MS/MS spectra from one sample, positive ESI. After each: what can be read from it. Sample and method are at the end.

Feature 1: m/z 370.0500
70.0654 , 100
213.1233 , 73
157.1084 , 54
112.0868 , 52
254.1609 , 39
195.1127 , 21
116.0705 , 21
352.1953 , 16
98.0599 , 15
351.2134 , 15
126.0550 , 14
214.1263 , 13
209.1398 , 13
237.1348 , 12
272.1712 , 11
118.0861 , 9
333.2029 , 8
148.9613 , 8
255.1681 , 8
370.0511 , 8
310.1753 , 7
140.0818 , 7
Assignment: By mass alone: 157.1084 C6H13N4O+, 140.0818 C6H10N3O+, 126.0550 C6H8NO2+, 118.0861 C5H12NO2+, 116.0705 C5H10NO2+, 112.0868 C5H10N3+, 98.0599 C5H8NO+, 70.0654 C4H8N+. Retention 0.3 min.

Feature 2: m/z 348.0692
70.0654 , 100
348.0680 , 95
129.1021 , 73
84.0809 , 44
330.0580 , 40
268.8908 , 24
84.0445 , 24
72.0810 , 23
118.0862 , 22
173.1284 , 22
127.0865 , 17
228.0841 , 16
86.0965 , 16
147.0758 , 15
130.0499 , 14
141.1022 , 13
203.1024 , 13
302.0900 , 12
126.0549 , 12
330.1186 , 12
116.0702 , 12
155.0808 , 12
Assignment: Losses from the precursor: H2O to 330.0580. By mass alone: 147.0758 C5H11N2O3+, 141.1022 C7H13N2O+, 130.0499 C5H8NO3+, 129.1021 C6H13N2O+, 127.0865 C6H11N2O+, 126.0549 C6H8NO2+, 118.0862 C5H12NO2+, 116.0702 C5H10NO2+, 86.0965 C5H12N+, 84.0809 C5H10N+, 84.0445 C4H6NO+, 72.0810 C4H10N+, 70.0654 C4H8N+. Retention 0.3 min.

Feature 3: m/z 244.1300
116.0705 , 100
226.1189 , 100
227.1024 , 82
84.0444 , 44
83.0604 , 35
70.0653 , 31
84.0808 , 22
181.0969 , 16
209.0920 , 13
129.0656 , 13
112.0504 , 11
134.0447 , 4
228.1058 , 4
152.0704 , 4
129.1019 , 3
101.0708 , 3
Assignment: [M+H]+ of C10H17N3O4; a weak lead is glutaminylproline, NC(=O)CCC(N)C(=O)N1CCCC1C(=O)O or something close to it. Confidence 0.61. Retention 0.3 min.
Fragment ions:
70.0653 C4H8N+ loss of C6H10N2O4
83.0604 C4H7N2+ loss of C6H11NO4
84.0444 C4H6NO+ loss of C6H12N2O3
84.0808 C5H10N+ loss of C5H8N2O4
112.0504 C4H6N3O+ loss of C6H12O3
116.0705 C5H10NO2+ loss of C5H8N2O2
129.0656 C5H9N2O2+ loss of C5H9NO2
134.0447 C4H8NO4+ loss of C6H10N2
181.0969 C9H13N2O2+ loss of CH5NO2
209.0920 C10H13N2O3+ loss of H2O + NH3
226.1189 C10H16N3O3+ loss of H2O
227.1024 C10H15N2O4+ loss of NH3
Structure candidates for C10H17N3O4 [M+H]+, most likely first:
glutaminylproline, NC(=O)CCC(N)C(=O)N1CCCC1C(=O)O 61%
other 39%

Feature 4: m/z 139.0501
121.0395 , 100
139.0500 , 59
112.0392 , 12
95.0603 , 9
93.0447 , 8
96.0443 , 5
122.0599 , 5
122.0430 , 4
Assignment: Likely Urocanic acid, O=C(O)C=Cc1cnc[nH]1 (C6H6N2O2, [M+H]+). Confidence 0.89. Retention 0.3 min.
Fragment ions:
93.0447 C5H5N2+ loss of CH2O2
95.0603 C5H7N2+ loss of CO2
96.0443 C5H6NO+ loss of HNCO
112.0392 C5H6NO2+ loss of HCN
121.0395 C6H5N2O+ loss of H2O
139.0500 C6H7N2O2+ precursor
Structure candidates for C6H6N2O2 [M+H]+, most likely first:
Urocanic acid, O=C(O)C=Cc1cnc[nH]1 89%
other 11%

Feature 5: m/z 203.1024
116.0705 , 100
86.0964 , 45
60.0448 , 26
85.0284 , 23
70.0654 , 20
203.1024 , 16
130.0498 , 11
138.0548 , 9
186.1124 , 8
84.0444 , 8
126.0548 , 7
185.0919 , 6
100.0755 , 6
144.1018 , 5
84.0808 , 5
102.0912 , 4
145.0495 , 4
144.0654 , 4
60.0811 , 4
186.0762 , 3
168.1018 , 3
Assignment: [M+H]+ of C8H14N2O4; a weak lead is Ser-Pro, NC(CO)C(=O)N1CCCC1C(=O)O or something close to it. Likely class: Carboxylic acids and derivatives. Confidence 0.61. Retention 0.3 min.
Fragment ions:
60.0448 C2H6NO+ loss of C6H9NO3
70.0654 C4H8N+ loss of C4H7NO4
84.0444 C4H6NO+ loss of C4H9NO3
84.0808 C5H10N+ loss of C3H5NO4
85.0284 C4H5O2+ loss of C4H10N2O2
86.0964 C5H12N+ loss of C3H3NO4
100.0755 C5H10NO+ loss of C3H5NO3
102.0912 C5H12NO+ loss of C3H3NO3
116.0705 C5H10NO2+ loss of C3H5NO2
126.0548 C6H8NO2+ loss of C2H7NO2
130.0498 C5H8NO3+ loss of C3H7NO
138.0548 C7H8NO2+ loss of CH7NO2
144.1018 C7H14NO2+ loss of CHNO2
185.0919 C8H13N2O3+ loss of H2O
203.1024 C8H15N2O4+ precursor
Structure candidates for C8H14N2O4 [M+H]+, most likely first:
Ser-Pro, NC(CO)C(=O)N1CCCC1C(=O)O 61%
other 39%

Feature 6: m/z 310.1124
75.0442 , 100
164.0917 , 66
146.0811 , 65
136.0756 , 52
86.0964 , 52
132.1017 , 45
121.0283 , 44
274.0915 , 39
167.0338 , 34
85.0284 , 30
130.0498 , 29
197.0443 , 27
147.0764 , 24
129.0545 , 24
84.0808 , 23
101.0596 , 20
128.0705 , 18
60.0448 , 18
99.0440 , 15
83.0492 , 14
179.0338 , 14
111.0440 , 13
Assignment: Likely formula C11H19NO9 ([M+H]+, ion C11H20NO9+). A better scan would help confirm this. Confidence 0.87. Retention 0.3 min.
Fragment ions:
60.0448 C2H6NO+
75.0442 C3H7O2+
83.0492 C5H7O+
84.0808 C5H10N+
85.0284 C4H5O2+
86.0964 C5H12N+
99.0440 C5H7O2+
101.0596 C5H9O2+
111.0440 C6H7O2+ loss of C5H13NO7
121.0283 C7H5O2+ loss of C4H15NO7
128.0705 C6H10NO2+ loss of C5H10O7
129.0545 C6H9O3+ loss of C5H11NO6
130.0498 C5H8NO3+ loss of C6H12O6
132.1017 C6H14NO2+ loss of C5H6O7
136.0756 C8H10NO+ loss of C3H10O8
146.0811 C6H12NO3+ loss of C5H8O6
164.0917 C6H14NO4+ loss of C5H6O5
167.0338 C8H7O4+ loss of C3H13NO5
179.0338 C9H7O4+ loss of C2H13NO5
197.0443 C9H9O5+ loss of C2H11NO4
274.0915 C11H16NO7+ loss of 2 H2O
Structure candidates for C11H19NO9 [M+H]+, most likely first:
N-acetylneuraminate, CC(=O)NC1C(O)CC(O)(C(=O)O)OC1C(O)C(O)CO 18%
Aceneuramic acid, CC(=O)NC(C(O)CC(=O)C(=O)O)C(O)C(O)C(O)CO 12%
CC(=O)NC(C(O)C(O)CO)C1OC(O)(C(=O)O)CC1O 6%
CC(=O)NC1C(O)CC(O)(C(=O)O)OC(C(O)CO)C1O 5%
3-acetamido-4,6,7,8,9-pentahydroxy-2-oxononanoic acid, CC(=O)NC(C(=O)C(=O)O)C(O)CC(O)C(O)C(O)CO 3%
other 56%

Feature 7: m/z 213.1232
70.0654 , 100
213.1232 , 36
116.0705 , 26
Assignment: [M+H]+ of C10H16N2O3; probably Pro-Pro, O=C(O)C1CCCN1C(=O)C1CCCN1 or a near isomer. Likely class: Carboxylic acids and derivatives. Confidence 0.74. Retention 0.4 min.
Fragment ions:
70.0654 C4H8N+ loss of C6H9NO3
116.0705 C5H10NO2+ loss of C5H7NO
213.1232 C10H17N2O3+ precursor
Structure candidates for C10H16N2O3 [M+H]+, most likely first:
Pro-Pro, O=C(O)C1CCCN1C(=O)C1CCCN1 74%
other 26%

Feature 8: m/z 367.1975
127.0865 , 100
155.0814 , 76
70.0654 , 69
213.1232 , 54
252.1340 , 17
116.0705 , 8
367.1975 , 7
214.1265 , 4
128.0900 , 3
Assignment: [M+H]+ of C17H26N4O5; a weak lead is NCC(=O)N1CCCC1C(=O)N1CCCC1C(=O)N1CCCC1C(=O)O or something close to it. Likely class: Polypeptides. Confidence 0.65. Retention 0.4 min.
Fragment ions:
70.0654 C4H8N+
116.0705 C5H10NO2+
127.0865 C6H11N2O+
155.0814 C7H11N2O2+
213.1232 C10H17N2O3+ loss of C7H10N2O2
252.1340 C12H18N3O3+ loss of C5H9NO2
367.1975 C17H27N4O5+ precursor
Structure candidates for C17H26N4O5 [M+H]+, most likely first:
NCC(=O)N1CCCC1C(=O)N1CCCC1C(=O)N1CCCC1C(=O)O 65%
other 35%

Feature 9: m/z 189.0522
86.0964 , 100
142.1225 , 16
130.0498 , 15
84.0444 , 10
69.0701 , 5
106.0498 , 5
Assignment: By mass alone: 130.0498 C5H8NO3+, 84.0444 C4H6NO+. Retention 0.4 min.

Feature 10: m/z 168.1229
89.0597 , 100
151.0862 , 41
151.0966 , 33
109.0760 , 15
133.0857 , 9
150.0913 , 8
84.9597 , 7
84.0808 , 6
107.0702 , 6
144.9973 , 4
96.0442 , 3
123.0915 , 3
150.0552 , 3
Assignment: Tentatively Triethylene glycol, OCCOCCOCCO (C6H14O4, [M+NH4]+). Confidence 0.53. Retention 0.4 min.
Fragment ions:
89.0597 C4H9O2+ loss of C2H9NO2
107.0702 C4H11O3+ loss of C2H7NO
133.0857 C6H13O3+ loss of H2O + NH3
151.0966 C6H15O4+ loss of NH3
Structure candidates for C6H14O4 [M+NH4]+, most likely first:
Triethylene glycol, OCCOCCOCCO 53%
1-[1-(1-hydroxyethoxy)ethoxy]ethanol, CC(O)OC(C)OC(C)O 3%
other 44%

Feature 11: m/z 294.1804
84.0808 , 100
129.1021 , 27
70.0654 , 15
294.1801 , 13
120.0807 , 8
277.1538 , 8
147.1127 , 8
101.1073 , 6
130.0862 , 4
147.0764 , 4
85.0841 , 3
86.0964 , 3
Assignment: [M+H]+ of C15H23N3O3; a weak lead is Lysylphenylalanine, NCCCCC(N)C(=O)NC(Cc1ccccc1)C(=O)O or something close to it. Likely class: Carboxylic acids and derivatives. Confidence 0.57. Retention 0.5 min.
Fragment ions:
70.0654 C4H8N+
84.0808 C5H10N+
101.1073 C5H13N2+ loss of C10H11NO3
120.0807 C8H10N+ loss of C7H14N2O3
129.1021 C6H13N2O+ loss of C9H11NO2
147.1127 C6H15N2O2+ loss of C9H9NO
277.1538 C15H21N2O3+ loss of NH3
294.1801 C15H24N3O3+ precursor
Structure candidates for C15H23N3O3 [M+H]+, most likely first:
Lysylphenylalanine, NCCCCC(N)C(=O)NC(Cc1ccccc1)C(=O)O 57%
phenylalanyllysine, NCCCCC(NC(=O)C(N)Cc1ccccc1)C(=O)O 6%
other 37%

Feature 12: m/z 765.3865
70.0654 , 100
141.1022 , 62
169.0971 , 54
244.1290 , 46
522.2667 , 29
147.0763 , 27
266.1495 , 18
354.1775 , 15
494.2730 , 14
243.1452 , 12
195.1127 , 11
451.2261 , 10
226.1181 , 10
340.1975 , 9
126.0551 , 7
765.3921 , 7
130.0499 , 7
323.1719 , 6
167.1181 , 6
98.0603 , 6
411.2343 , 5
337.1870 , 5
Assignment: Likely formula C33H52N10O11 ([M+H]+, ion C33H53N10O11+). Confidence 0.78. Retention 0.5 min.
Fragment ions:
70.0654 C4H8N+
98.0603 C5H8NO+
126.0551 C6H8NO2+
130.0499 C5H8NO3+
141.1022 C7H13N2O+
147.0763 C5H11N2O3+
167.1181 C9H15N2O+
169.0971 C8H13N2O2+
195.1127 C10H15N2O2+
226.1181 C10H16N3O3+
243.1452 C10H19N4O3+
244.1290 C10H18N3O4+
266.1495 C13H20N3O3+
765.3921 C33H53N10O11+ precursor
Structure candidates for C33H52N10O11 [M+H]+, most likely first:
CC(N)C(=O)N1CCCC1C(=O)N1CCCC1C(=O)NC(C)C(=O)NCC(=O)NC(CCC(N)=O)C(=O)N1CCCC1C(=O)NC(CCC(N)=O)C(=O)O (in silico) 11%
other 89%

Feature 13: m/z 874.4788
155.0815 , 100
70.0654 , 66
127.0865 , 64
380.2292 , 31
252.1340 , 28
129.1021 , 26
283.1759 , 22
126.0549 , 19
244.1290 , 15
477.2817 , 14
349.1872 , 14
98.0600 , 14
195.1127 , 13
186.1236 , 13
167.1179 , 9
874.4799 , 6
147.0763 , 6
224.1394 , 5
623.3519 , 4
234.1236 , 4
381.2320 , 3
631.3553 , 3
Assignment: Likely formula C40H63N11O11 ([M+H]+, ion C40H64N11O11+). Likely class: Polypeptides. Confidence 0.86. Retention 0.5 min.
Fragment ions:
70.0654 C4H8N+
98.0600 C5H8NO+
126.0549 C6H8NO2+
127.0865 C6H11N2O+
129.1021 C6H13N2O+
147.0763 C5H11N2O3+
155.0815 C7H11N2O2+
167.1179 C9H15N2O+
186.1236 C8H16N3O2+
195.1127 C10H15N2O2+
224.1394 C11H18N3O2+
244.1290 C10H18N3O4+
252.1340 C12H18N3O3+
874.4799 C40H64N11O11+ precursor
Structure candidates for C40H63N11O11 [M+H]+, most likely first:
NCCCCC(NC(=O)CNC(=O)C1CCCN1C(=O)C1CCCN1C(=O)C1CCCN1C(=O)C1CCCN1C(=O)CN)C(=O)N1CCCC1C(=O)NC(CCC(N)=O)C(=O)O (in silico) 14%
other 86%

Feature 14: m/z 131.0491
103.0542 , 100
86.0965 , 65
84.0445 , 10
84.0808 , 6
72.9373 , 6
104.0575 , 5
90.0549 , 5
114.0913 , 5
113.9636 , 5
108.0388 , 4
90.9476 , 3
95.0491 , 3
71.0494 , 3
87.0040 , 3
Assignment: Losses from the precursor: CO to 103.0542. By mass alone: 103.0542 C8H7+, 84.0808 C5H10N+. Retention 0.5 min.

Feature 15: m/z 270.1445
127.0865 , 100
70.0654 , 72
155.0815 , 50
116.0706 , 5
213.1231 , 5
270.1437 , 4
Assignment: [M+H]+ of C12H19N3O4; probably Gly-Pro-Pro, NCC(=O)N1CCCC1C(=O)N1CCCC1C(=O)O or a near isomer. Likely class: Polypeptides. Confidence 0.80. Retention 0.5 min.
Fragment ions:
70.0654 C4H8N+
116.0706 C5H10NO2+ loss of C7H10N2O2
127.0865 C6H11N2O+ loss of C6H9NO3
155.0815 C7H11N2O2+ loss of C5H9NO2
213.1231 C10H17N2O3+ loss of C2H3NO
270.1437 C12H20N3O4+ precursor
Structure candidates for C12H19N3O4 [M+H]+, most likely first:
Gly-Pro-Pro, NCC(=O)N1CCCC1C(=O)N1CCCC1C(=O)O 80%
other 20%

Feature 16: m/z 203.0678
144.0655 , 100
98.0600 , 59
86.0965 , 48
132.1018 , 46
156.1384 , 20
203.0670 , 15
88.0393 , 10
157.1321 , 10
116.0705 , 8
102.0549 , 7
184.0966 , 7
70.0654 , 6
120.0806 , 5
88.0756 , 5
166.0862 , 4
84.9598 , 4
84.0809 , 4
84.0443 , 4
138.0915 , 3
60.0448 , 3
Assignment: By mass alone: 144.0655 C6H10NO3+, 116.0705 C5H10NO2+, 102.0549 C4H8NO2+, 98.0600 C5H8NO+, 88.0393 C3H6NO2+, 86.0965 C5H12N+, 70.0654 C4H8N+. Retention 0.5 min.

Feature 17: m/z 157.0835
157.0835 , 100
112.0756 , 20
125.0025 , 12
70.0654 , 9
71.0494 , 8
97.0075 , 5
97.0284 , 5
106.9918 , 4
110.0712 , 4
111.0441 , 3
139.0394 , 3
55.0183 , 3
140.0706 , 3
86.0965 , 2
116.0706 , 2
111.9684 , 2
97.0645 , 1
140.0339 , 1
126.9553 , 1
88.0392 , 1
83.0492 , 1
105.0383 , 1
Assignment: By mass alone: 116.0706 C5H10NO2+, 112.0756 C6H10NO+, 111.0441 C6H7O2+, 110.0712 C5H8N3+, 97.0284 C5H5O2+, 88.0392 C3H6NO2+, 83.0492 C5H7O+. Retention 0.6 min.

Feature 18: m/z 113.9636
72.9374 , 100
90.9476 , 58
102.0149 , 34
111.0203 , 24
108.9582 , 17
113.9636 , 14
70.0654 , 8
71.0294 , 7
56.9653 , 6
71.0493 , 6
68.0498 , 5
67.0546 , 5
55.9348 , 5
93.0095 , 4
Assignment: Likely iron adduct ion: FeC2H4NO+. A better scan would help confirm this. Confidence 0.95. Retention 0.6 min.

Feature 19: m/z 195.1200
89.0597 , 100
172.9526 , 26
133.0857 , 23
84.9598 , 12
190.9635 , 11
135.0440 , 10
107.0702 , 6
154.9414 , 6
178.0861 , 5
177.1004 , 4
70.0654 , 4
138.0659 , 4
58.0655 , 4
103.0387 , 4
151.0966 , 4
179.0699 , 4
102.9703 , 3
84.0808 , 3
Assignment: No annotation. Retention 0.6 min.

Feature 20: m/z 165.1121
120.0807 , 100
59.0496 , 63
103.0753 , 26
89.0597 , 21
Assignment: By mass alone: 120.0807 C8H10N+, 103.0753 C5H11O2+, 89.0597 C4H9O2+, 59.0496 C3H7O+. Retention 0.6 min.

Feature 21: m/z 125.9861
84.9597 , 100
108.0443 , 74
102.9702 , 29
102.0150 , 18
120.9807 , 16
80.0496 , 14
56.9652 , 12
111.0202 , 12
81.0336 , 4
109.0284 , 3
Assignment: Likely calcium adduct ion: CaC3H4NO2+. Confidence 0.65. Retention 0.6 min.

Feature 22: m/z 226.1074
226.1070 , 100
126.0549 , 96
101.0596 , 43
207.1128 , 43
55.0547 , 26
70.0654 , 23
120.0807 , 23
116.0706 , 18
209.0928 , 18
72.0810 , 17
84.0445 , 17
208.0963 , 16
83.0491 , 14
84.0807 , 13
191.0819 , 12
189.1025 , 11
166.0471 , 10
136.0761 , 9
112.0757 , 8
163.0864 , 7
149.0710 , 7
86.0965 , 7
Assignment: Tentative composition C11H16NO4+. Confidence 0.87. Retention 0.6 min.
Fragment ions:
55.0547 C4H7+ loss of C7H9NO4
70.0654 C4H8N+ loss of C7H8O4
72.0810 C4H10N+ loss of C7H6O4
83.0491 C5H7O+ loss of C6H9NO3
84.0445 C4H6NO+ loss of C7H10O3
84.0807 C5H10N+ loss of C6H6O4
86.0965 C5H12N+ loss of C6H4O4
101.0596 C5H9O2+ loss of C6H7NO2
112.0757 C6H10NO+ loss of C5H6O3
116.0706 C5H10NO2+ loss of C6H6O2
120.0807 C8H10N+ loss of C3H6O4
126.0549 C6H8NO2+ loss of C5H8O2
136.0761 C8H10NO+ loss of C3H6O3
208.0963 C11H14NO3+ loss of H2O
226.1070 C11H16NO4+ precursor
Structure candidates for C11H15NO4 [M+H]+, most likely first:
5-(3-hydroxy-2-methyl-4-oxo-1-pyridinyl)pentanoic acid, Cc1c(O)c(=O)ccn1CCCCC(=O)O 10%
Cc1c(O)c(=O)ccn1C1CCC(CO)O1 3%
other 87%

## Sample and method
Source: Homo sapiens
MS platform: Q Exactive
Preparation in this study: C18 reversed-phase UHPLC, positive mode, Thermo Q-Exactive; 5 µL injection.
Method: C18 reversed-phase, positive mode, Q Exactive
Time: 19:00
Title: SEED - - part 1 Jan 2018
Tags: SEED, Human
